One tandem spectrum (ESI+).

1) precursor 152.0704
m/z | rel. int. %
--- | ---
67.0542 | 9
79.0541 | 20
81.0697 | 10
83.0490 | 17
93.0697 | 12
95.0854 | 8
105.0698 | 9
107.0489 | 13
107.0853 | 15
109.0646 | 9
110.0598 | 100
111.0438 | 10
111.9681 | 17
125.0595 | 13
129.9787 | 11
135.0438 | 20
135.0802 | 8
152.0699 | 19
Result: Precursor loses NH3 to 135.0438, HCN to 125.0595, C2H2O to 110.0598, CH3NO to 107.0489. Likely formula C8H9NO2 ([M+H]+, ion C8H10NO2+). Observed at 1.0 min.
Candidates for C8H9NO2 [M+H]+, with the chance of each: Acetaminophen, CC(=O)Nc1ccc(O)cc1, p=0.11; 4-(furan-3-yl)pyrrolidin-2-one, O=C1CC(c2ccoc2)CN1, p=0.03; 4-(3-methylfuran-2-yl)azetidin-2-one, Cc1ccoc1C1CC(=O)N1, p=0.03; something else, p=0.83

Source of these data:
MS platform: Q Exactive
Study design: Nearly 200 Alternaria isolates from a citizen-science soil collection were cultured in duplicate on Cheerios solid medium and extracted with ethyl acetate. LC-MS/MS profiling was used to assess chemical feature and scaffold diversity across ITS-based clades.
Run type: blank
Method: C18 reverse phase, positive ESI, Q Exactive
Study: Chemical and Genetic Fungal Diversity
MassIVE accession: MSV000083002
